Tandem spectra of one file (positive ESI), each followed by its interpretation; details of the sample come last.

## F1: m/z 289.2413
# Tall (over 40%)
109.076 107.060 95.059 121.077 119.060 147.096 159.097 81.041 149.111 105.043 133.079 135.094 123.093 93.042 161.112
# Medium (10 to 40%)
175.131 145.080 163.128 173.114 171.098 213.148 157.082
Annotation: Unassigned. Retention 7.8 min.

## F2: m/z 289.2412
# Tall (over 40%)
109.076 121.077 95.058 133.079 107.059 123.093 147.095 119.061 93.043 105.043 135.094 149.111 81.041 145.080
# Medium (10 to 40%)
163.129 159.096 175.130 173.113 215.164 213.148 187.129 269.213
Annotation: Unknown. Retention 7.9 min.

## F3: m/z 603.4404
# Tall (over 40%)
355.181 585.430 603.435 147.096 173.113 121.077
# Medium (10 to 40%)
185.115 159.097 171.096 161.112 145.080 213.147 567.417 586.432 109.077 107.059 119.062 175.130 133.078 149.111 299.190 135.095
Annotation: Neutral losses: H2O to 585.430, 2 H2O to 567.417. By mass alone: 121.077 C7H9N2+, 109.077 C6H9N2+. Retention 7.9 min.

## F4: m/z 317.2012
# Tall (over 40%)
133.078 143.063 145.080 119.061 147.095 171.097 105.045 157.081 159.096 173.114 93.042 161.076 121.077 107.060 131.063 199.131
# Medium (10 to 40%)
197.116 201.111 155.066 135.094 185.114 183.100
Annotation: By mass alone: 107.060 C6H7N2+, 105.045 C6H5N2+. Retention 7.9 min.

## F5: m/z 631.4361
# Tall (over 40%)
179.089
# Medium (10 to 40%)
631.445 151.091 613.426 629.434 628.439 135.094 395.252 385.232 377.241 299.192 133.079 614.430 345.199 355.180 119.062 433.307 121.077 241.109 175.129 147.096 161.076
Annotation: Neutral losses: H2O to 613.426. Retention 8.0 min.

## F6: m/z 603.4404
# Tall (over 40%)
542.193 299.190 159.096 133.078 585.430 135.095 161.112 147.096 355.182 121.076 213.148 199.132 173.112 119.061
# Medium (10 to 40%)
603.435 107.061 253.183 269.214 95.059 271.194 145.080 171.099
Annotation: By mass alone: 121.076 C7H9N2+, 119.061 C7H7N2+, 107.061 C6H7N2+. Retention 8.0 min.

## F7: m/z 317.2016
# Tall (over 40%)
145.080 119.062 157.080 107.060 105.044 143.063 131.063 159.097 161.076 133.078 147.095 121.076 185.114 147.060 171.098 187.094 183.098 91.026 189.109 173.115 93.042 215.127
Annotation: By mass alone: 121.076 C7H9N2+, 107.060 C6H7N2+. Retention 8.0 min.

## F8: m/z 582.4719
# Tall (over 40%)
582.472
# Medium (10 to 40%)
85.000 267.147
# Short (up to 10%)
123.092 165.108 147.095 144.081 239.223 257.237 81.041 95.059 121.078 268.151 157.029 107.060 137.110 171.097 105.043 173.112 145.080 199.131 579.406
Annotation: By mass alone: 144.081 C10H10N+, 107.060 C6H7N2+. Retention 8.1 min.

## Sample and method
Organism: Sarcophyton glaucum
Mass spectrometer: maXis
Study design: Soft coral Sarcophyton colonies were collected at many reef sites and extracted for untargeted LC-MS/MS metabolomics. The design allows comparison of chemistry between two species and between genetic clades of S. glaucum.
Run details: material: soft coral tissue, dried; genotype: clade F; method: C18 reverse phase, ESI positive, maXis; extract: dichloromethane-methanol (1:1); latitude and longitude as deposited: 7.18 N, 134.36 E
Study: Sarcophyton coral samples from Palau
